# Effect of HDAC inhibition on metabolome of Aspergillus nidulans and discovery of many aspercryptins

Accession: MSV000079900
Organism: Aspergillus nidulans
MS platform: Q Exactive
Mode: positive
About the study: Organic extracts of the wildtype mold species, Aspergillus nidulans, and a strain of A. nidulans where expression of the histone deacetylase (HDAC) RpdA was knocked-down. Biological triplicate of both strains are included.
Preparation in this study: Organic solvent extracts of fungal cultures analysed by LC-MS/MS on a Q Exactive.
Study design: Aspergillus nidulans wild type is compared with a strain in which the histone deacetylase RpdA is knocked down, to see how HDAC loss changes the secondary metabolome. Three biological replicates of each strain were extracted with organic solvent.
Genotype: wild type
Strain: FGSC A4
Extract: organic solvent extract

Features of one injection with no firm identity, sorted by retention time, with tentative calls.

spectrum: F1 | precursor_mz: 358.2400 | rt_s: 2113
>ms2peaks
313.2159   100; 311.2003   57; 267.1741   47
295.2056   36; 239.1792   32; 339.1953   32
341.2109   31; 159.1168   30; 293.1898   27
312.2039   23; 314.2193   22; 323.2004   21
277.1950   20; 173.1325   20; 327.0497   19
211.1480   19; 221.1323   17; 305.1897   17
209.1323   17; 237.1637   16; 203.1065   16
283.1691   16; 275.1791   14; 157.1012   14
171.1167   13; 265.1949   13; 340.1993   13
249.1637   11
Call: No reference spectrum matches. Formula: undetermined. Fragments with one fitting formula: 157.1012 C12H13+.

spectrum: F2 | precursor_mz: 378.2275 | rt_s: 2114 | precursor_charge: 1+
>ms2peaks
297.1847   100 C20H25O2+ (loss of CH7NO3); 279.1741   44 C20H23O+ (loss of CH9NO4); 315.1953   38 C20H27O3+ (loss of CH5NO2)
237.1636   25 C18H21+ (loss of C3H11NO5); 325.1796   22 C21H25O3+ (loss of 2 H2O + NH3); 251.1792   20 C19H23+ (loss of C2H9NO5)
281.1534   17 C19H21O2+ (loss of C2H11NO3); 227.1639   17 C13H23O3+ (loss of C8H9NO2); 315.2323   16
343.1904   14 C21H27O4+ (loss of H2O + NH3); 271.1691   12 C18H23O2+ (loss of C3H9NO3); 314.2194   11
253.1586   11 C18H21O+ (loss of C3H11NO4); 195.1167   11 C15H15+ (loss of C6H17NO5); 235.1479   10 C18H19+ (loss of C3H13NO5)
307.1690   9 C21H23O2+ (loss of H9NO3); 316.1986   8; 298.1881   8
282.1568   7; 265.1585   7 C19H21O+ (loss of C2H11NO4); 261.1636   7 C20H21+ (loss of CH11NO5)
209.1324   6; 316.2350   6; 283.1701   6 C19H23O2+ (loss of C2H9NO3)
211.1479   5 C16H19+ (loss of C5H13NO5); 250.9635   5; 239.1429   5
299.1643   5 C19H23O3+ (loss of C2H9NO2)
Call: C21H32NO5+; most likely C21H28O5 as [M+NH4]+. No structure assigned.

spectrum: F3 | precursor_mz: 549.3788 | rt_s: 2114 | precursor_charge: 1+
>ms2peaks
287.0548   100; 489.3573   82 C30H49O5+ (loss of C2H4O2); 471.3468   77 C30H47O4+ (loss of C2H6O3)
453.3361   59 C30H45O3+ (loss of C2H8O4); 531.3680   58 C32H51O6+ (loss of H2O); 549.3779   55 precursor
435.3257   49 C30H43O2+ (loss of C2H10O5); 291.2317   27 C19H31O2+; 127.1119   27 C8H15O+
109.1014   14 C8H13+; 417.3153   13 C30H41O+ (loss of C2H12O6); 201.1637   13 C15H21+
189.1638   10 C14H21+; 490.3612   10; 219.1744   10 C15H23O+
513.3573   9 C32H49O5+ (loss of 2 H2O); 135.1169   9 C10H15+; 159.1168   9 C12H15+
133.1012   9 C10H13+; 95.0860   8 C7H11+; 472.3506   8
532.3715   8; 215.1429   8 C15H19O+; 423.3250   8 C29H43O2+ (loss of C3H10O5)
333.2424   8 C21H33O3+; 273.2210   7 C19H29O+; 454.3398   7
121.1014   7 C9H13+
Call: Composition C32H53O7+; not identified further.

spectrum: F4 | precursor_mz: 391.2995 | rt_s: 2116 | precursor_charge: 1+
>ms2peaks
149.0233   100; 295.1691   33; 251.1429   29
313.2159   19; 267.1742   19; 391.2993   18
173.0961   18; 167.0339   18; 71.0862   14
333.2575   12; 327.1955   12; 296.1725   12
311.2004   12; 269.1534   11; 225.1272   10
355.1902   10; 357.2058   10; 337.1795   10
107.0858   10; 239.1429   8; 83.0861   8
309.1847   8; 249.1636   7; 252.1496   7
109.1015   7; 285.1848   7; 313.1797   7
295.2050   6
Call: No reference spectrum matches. Formula: undetermined. Fragments with one fitting formula: 109.1015 C8H13+, 107.0858 C8H11+, 83.0861 C6H11+, 71.0862 C5H11+.

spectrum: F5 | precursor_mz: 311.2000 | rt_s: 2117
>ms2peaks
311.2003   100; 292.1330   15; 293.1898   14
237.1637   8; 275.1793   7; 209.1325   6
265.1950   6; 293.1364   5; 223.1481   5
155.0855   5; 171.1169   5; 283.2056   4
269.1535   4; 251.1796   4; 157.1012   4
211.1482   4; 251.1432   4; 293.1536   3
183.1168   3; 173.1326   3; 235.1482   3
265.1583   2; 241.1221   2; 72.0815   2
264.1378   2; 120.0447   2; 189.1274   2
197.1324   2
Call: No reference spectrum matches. Formula: undetermined. Precursor loses H2O to 293.1898, CO to 283.2056, 2 H2O to 275.1793, CH2O2 to 265.1950. Fragments with one fitting formula: 173.1326 C13H17+, 171.1169 C13H15+, 157.1012 C12H13+, 155.0855 C12H11+, 72.0815 C4H10N+.

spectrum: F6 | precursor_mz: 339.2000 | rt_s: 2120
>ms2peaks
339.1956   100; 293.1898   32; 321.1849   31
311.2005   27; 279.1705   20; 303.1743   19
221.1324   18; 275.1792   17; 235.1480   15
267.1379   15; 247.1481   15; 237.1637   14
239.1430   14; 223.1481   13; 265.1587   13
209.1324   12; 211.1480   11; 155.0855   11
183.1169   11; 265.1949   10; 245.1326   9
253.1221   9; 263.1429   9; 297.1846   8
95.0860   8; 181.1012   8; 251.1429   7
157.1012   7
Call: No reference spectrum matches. Formula: undetermined. Fragments with one fitting formula: 95.0860 C7H11+.

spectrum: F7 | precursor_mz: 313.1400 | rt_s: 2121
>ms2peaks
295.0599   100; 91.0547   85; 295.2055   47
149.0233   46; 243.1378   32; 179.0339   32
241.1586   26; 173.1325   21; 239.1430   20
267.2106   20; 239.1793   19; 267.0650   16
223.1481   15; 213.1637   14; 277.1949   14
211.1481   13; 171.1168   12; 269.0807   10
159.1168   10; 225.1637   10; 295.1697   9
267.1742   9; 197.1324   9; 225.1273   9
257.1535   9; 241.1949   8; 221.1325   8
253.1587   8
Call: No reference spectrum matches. Formula: undetermined. Fragments with one fitting formula: 173.1325 C13H17+, 171.1168 C13H15+, 159.1168 C12H15+, 91.0547 C7H7+.

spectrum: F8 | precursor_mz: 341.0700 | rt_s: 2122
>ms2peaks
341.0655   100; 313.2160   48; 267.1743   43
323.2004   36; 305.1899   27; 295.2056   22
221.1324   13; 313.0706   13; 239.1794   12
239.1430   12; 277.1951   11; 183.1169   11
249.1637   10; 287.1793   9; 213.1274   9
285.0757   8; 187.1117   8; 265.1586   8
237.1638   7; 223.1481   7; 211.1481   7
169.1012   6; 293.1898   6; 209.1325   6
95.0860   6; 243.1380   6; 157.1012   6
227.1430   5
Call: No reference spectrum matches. Formula: undetermined. Fragments with one fitting formula: 169.1012 C13H13+, 157.1012 C12H13+, 95.0860 C7H11+.

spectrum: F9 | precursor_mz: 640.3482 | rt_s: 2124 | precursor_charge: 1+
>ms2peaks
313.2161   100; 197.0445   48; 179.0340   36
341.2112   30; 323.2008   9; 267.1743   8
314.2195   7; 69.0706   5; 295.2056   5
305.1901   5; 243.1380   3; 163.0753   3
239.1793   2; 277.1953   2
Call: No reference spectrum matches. Tentative formulas, best first: C36H50NO9+ 0.51. If C36H50NO9+: peaks explained: 341.2112 C22H29O3+, 323.2008 C22H27O2+, 313.2161 C21H29O2+, 305.1901 C22H25O+, 295.2056 C21H27O+, 267.1743 C19H23O+, 197.0445 C9H9O5+, 179.0340 C9H7O4+, 69.0706 C5H9+.

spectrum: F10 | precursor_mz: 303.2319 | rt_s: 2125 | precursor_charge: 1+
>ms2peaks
303.2316   100 precursor; 271.0598   52; 285.2210   48 C20H29O+ (loss of H2O)
285.0391   25; 267.2105   22 C20H27+ (loss of 2 H2O); 175.1481   18 C13H19+ (loss of C7H12O2)
161.1325   7 C12H17+ (loss of C8H14O2); 109.1015   5 C8H13+ (loss of C12H18O2); 272.0633   5
149.0961   4 C10H13O+ (loss of C10H18O); 111.1171   4 C8H15+ (loss of C12H16O2); 286.2245   3
285.1866   3; 121.1014   3 C9H13+ (loss of C11H18O2); 135.1168   3 C10H15+ (loss of C10H16O2)
161.0961   3 C11H13O+ (loss of C9H18O); 157.1012   3 C12H13+ (loss of C8H18O2); 159.1168   3 C12H15+ (loss of C8H16O2)
286.0425   3; 175.1118   3 C12H15O+ (loss of C8H16O); 173.1325   3 C13H17+ (loss of C7H14O2)
133.1012   2 C10H13+ (loss of C10H18O2); 211.1480   2; 163.1117   2
123.1170   2; 215.1795   2; 107.0858   2
213.1636   2
Call: Composition C20H31O2+; not identified further.
Structure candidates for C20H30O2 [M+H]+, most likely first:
- Mibolerone, CC1CC2=CC(=O)CCC2C2CCC3(C)C(CCC3(C)O)C12: 7%
- CC(O)C1CCC2C3CCC4=CC(=O)CC4(C)C3CCC12C: 6%
- Norethandrolone, CCC1(O)CCC2C3CCC4=CC(=O)CCC4C3CCC21C: 3%
- not listed: 84%

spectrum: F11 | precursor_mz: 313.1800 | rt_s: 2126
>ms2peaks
295.0598   100; 91.0547   78 C7H7+; 149.0233   39 C8H5O3+ (loss of C12H20)
295.2054   39; 179.0338   33; 243.1378   29 C16H19O2+ (loss of C4H6O)
239.1429   26 C17H19O+ (loss of C3H6O2); 241.1585   20 C17H21O+ (loss of C3H4O2); 173.1325   18 C13H17+ (loss of C7H8O3)
239.1792   17 C18H23+ (loss of C2H2O3); 267.2105   17; 267.0650   16
267.1741   14 C19H23O+ (loss of CH2O2); 313.1793   14 precursor; 295.1694   13 C20H23O2+ (loss of H2O)
277.1949   12; 211.1480   12 C16H19+ (loss of C4H6O3); 213.1637   12 C16H21+ (loss of C4H4O3)
223.1480   11 C17H19+ (loss of C3H6O3); 253.1585   11 C18H21O+ (loss of C2H4O2); 171.1168   11 C13H15+ (loss of C7H10O3)
269.0807   10; 296.0633   9; 159.1168   8 C12H15+ (loss of C8H10O3)
225.1635   8 C17H21+ (loss of C3H4O3); 197.1324   8 C15H17+ (loss of C5H8O3); 257.1534   8 C17H21O2+ (loss of C3H4O)
221.1324   7 C17H17+ (loss of C3H8O3)
Call: Composition C20H25O3+; not identified further.

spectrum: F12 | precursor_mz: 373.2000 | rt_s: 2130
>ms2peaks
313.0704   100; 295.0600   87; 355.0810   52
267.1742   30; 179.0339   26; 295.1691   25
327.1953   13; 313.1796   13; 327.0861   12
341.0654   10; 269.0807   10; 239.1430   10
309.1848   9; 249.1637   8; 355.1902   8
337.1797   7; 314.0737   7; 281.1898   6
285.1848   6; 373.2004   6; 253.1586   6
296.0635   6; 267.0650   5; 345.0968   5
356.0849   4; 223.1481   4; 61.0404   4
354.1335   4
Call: Best ion formula, uncertain: C22H29O5+. This ion alone may not settle the call. Much of the strong signal is not assigned to this ion.

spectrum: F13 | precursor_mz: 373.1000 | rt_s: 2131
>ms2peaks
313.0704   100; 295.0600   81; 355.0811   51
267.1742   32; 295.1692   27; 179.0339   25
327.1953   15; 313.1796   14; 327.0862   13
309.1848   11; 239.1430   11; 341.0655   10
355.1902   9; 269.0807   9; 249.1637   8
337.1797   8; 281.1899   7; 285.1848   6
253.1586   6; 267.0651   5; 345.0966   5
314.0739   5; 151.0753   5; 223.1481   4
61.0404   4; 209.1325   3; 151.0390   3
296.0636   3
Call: Likely calcium adduct ion: CaC15H25O6S+.

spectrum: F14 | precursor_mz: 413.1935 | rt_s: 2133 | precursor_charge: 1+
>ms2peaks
395.1826   100 C22H28NaO5+ (loss of H2O); 87.0446   15 C4H7O2+; 413.1937   14 precursor
59.0499   13 C3H7O+; 117.0913   10 C6H13O2+; 396.1861   8
175.1330   3
Call: Best ion formula, uncertain: C22H30NaO6+.

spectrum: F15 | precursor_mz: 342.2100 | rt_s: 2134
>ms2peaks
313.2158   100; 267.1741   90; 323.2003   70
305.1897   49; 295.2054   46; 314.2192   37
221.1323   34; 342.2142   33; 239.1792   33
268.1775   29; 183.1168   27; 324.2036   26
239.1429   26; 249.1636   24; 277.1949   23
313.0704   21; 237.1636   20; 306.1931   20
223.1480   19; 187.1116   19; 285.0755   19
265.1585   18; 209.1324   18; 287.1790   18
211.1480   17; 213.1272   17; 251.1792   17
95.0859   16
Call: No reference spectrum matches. Formula: undetermined. Fragments with one fitting formula: 95.0859 C7H11+.

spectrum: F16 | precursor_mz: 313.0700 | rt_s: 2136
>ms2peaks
91.0547   100 C7H7+; 295.0599   100 C17H11O5+ (loss of H2O); 149.0233   52 C8H5O3+ (loss of C9H8O3)
239.1430   41; 179.0339   33 C9H7O4+ (loss of C8H6O2); 295.2055   25
313.0705   23 precursor; 267.1743   21; 295.1693   21
241.1586   18; 243.1379   17; 253.1586   16
267.0650   15 C16H11O4+ (loss of CH2O2); 239.1792   11; 173.1326   11
269.0807   9 C16H13O4+ (loss of CO2); 267.2107   9; 211.1481   9
277.1949   9; 172.1696   9; 223.1482   8
249.1638   8; 142.1591   7; 183.1168   7
213.1638   7; 171.1168   7; 221.1324   6
225.1638   5
Call: C17H13O6+; most likely C17H12O6 as [M+H]+. No structure assigned.

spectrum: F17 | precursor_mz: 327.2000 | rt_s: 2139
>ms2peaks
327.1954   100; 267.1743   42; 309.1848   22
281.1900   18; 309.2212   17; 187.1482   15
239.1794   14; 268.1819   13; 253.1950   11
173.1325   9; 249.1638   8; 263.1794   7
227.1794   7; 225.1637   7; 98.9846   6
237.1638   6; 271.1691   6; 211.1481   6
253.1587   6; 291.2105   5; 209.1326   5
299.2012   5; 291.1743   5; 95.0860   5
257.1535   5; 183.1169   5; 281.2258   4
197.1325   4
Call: Likely calcium adduct ion: CaC17H34NCl+.

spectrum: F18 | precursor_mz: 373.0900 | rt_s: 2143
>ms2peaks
373.0916   100 precursor; 313.0704   98 C17H13O6+ (loss of C2H4O2); 295.0600   74 C17H11O5+ (loss of C2H6O3)
355.0811   73 C19H15O7+ (loss of H2O); 267.1742   40; 295.1692   36
179.0339   24 C9H7O4+ (loss of C10H10O4); 327.1953   20; 327.0862   19 C18H15O6+ (loss of CH2O2)
313.1796   18; 341.0655   18 C18H13O7+ (loss of CH4O); 309.1848   15
239.1430   14; 355.1901   14; 249.1637   12
337.1796   10; 253.1586   9; 285.1849   9
281.1899   8; 269.0808   8 C16H13O4+ (loss of C3H4O4); 345.0968   7 C18H17O7+ (loss of CO)
223.1481   7; 314.0738   6; 354.1335   5
356.0855   5; 151.0754   5 C9H11O2+; 239.1791   5
267.0650   5 C16H11O4+ (loss of C3H6O4)
Call: C19H17O8+; most likely C19H16O8 as [M+H]+. No structure assigned.

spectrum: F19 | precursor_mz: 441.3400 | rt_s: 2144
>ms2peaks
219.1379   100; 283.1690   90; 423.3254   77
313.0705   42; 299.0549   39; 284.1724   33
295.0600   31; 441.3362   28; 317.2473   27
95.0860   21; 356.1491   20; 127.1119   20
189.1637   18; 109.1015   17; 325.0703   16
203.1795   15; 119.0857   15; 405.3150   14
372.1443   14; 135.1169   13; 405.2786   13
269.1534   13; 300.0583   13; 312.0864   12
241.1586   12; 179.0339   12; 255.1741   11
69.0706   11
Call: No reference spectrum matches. Formula: undetermined. Fragments with one fitting formula: 135.1169 C10H15+, 119.0857 C9H11+, 109.1015 C8H13+, 95.0860 C7H11+, 69.0706 C5H9+.
